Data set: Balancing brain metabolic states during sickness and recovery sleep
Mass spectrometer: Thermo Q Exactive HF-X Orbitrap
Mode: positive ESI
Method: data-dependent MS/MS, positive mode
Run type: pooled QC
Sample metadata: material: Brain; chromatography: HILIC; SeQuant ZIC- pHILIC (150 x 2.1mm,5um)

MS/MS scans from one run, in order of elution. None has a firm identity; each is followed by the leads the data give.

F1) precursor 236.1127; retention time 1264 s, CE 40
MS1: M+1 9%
212.897: 18
159.065: 100 (C7H11O4+ loss of C2H7NO2)
93.064: 10
57.034: 15 (C3H5O+)
56.016: 12
[M+NH4]+ of C9H14O6; a weak lead is triacetin, CC(=O)OCC(COC(C)=O)OC(C)=O or something close to it. (p = 0.56).
Candidates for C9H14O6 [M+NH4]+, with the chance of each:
- 48% triacetin, CC(=O)OCC(COC(C)=O)OC(C)=O
- 52% something else

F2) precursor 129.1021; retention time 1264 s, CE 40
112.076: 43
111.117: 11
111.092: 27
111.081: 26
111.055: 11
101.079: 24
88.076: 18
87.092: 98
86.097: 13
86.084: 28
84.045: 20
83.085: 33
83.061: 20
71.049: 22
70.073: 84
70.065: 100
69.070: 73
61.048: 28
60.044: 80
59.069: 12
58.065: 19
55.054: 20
Neutral losses: NH3 to 112.076, C2H2O to 87.092. Low-mass fragments fit 112.076 C6H10NO+, 111.092 C6H11N2+, 88.076 C4H10NO+, 87.092 C4H11N2+, 86.097 C5H12N+, 84.045 C4H6NO+, 83.085 C6H11+, 83.061 C4H7N2+, 71.049 C4H7O+, 70.065 C4H8N+, 69.070 C5H9+, 60.044 C2H6NO+, 58.065 C3H8N+, 55.054 C4H7+. Often a marker: 84.045 (glutamate or glutamine fragment), 70.065 (proline immonium); isomers are possible. Formula: undetermined. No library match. The spectrum may be mixed.

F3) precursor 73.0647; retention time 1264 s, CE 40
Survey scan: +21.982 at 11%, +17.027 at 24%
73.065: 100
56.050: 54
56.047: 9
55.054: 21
Likely formula C4H8O ([M+H]+, ion C4H9O+).

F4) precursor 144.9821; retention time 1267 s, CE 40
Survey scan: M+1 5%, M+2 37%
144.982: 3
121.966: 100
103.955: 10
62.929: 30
Reads as inorganic or metal-containing ion. (p = 0.80)

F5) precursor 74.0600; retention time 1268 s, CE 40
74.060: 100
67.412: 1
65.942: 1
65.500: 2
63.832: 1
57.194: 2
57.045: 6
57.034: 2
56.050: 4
Likely formula C3H7NO ([M+H]+, ion C3H8NO+). The spectrum may be mixed.

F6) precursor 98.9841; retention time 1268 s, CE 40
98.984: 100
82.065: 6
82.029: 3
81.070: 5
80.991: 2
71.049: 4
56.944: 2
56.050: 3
Tentative composition C2H4KO2+. Possibly formed in the source. The spectrum may be mixed.

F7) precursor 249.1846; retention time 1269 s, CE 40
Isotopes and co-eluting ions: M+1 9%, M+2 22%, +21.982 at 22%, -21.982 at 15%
249.184: 25 (C16H25O2+ (precursor))
234.202: 5
226.044: 7
207.124: 9
176.121: 9
165.113: 5
161.096: 100 (C11H13O+ loss of C5H12O)
160.124: 7
150.068: 16 (C9H10O2+•)
133.065: 13 (C9H9O+)
125.090: 7
124.087: 13
118.078: 20 (C9H10+•)
117.069: 5 (C9H9+)
Likely formula C16H24O2 ([M+H]+, ion C16H25O2+). (p = 0.85)

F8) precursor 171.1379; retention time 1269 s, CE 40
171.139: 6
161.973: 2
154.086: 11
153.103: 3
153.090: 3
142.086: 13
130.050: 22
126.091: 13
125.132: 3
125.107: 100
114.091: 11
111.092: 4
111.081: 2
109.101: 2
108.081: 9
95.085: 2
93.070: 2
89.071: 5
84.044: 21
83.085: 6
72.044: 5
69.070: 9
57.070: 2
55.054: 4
Tentative composition C10H19O2+. The spectrum may be mixed.

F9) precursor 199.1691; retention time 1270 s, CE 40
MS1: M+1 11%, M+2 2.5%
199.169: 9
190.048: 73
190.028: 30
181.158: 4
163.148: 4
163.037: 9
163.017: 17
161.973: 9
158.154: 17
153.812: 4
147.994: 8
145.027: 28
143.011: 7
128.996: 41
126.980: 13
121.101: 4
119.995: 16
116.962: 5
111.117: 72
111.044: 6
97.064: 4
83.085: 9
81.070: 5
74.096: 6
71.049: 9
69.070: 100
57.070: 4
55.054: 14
Ion formula C12H23O2+; adduct and structure open. Some main peaks are unassigned, so the spectrum may be mixed.

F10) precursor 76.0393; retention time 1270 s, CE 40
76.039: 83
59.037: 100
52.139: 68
Likely formula C2H5NO2 ([M+H]+, ion C2H6NO2+). This scan alone may not settle the call. (p = 0.78).
Candidates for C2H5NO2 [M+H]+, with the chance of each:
- 32% Glycine, NCC(=O)O
- 8% Methyl carbamate, COC(N)=O
- 7% oxazetidin-3-ol, OC1CON1
- 5% N,N-dihydroxyethenamine, C=CN(O)O
- 48% something else

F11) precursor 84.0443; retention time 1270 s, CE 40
84.044: 100 (C4H6NO+ (precursor))
68.244: 3
62.157: 4
56.050: 24 (C3H6N+ loss of CO)
Ion formula C4H6NO+; adduct and structure open. Possibly formed in the source. (p = 0.94) The spectrum may be mixed.

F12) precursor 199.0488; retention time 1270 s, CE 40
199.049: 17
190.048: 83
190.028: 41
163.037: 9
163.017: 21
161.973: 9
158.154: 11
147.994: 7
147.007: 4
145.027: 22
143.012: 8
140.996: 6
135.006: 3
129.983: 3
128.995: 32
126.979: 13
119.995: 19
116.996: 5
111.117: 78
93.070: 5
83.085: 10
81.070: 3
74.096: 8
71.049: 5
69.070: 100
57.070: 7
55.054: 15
Formula: undetermined. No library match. The spectrum may be mixed.

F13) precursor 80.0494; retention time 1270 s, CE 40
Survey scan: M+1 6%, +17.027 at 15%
80.049: 100 (C5H6N+ (precursor))
56.975: 1
53.039: 1 (C4H5+ loss of HCN)
Ion formula C5H6N+; adduct and structure open. Possibly formed in the source. (p = 0.98)

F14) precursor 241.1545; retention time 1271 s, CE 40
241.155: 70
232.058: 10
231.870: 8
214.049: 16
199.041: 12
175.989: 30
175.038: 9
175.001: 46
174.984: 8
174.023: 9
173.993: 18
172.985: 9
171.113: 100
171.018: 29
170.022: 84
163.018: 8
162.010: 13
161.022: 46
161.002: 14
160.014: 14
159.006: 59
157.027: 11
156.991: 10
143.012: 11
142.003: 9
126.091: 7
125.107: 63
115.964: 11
Tentative composition C12H21N2O3+. Some main peaks are unassigned, so the spectrum may be mixed. The spectrum may be mixed.

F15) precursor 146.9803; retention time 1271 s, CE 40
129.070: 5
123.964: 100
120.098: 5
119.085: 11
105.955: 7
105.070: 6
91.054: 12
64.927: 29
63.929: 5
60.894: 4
Reads as inorganic or metal-containing ion. (p = 0.80)

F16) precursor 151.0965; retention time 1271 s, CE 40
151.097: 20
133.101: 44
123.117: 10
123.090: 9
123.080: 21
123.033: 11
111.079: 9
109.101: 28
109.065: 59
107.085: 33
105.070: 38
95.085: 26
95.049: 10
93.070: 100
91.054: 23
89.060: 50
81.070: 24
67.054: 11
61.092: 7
Likely formula C6H14O4 ([M+H]+, ion C6H15O4+). Some main peaks are unassigned, so the spectrum may be mixed. The spectrum may be mixed.

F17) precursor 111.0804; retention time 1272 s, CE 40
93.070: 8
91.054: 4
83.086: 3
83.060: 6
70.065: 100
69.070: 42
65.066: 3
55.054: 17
Neutral losses: C2H2O to 69.070. Low-mass fragments fit 93.070 C7H9+, 83.060 C4H7N2+, 70.065 C4H8N+, 69.070 C5H9+, 55.054 C4H7+. Often a marker: 70.065 (proline immonium); isomers are possible. Formula: undetermined. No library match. The spectrum may be mixed.

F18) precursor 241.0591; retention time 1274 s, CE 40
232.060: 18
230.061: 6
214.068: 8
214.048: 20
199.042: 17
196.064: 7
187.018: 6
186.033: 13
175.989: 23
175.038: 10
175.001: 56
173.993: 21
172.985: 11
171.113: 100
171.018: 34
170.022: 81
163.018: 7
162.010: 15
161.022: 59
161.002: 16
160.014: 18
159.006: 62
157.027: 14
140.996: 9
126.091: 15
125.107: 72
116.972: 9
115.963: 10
Formula: undetermined. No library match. The spectrum may be mixed.

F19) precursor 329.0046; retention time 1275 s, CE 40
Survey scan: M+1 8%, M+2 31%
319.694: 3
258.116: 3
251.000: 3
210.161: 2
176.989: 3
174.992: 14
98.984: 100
Candidate ion formulas, none certain: C7H11ClN4O7P+ 0.14. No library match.
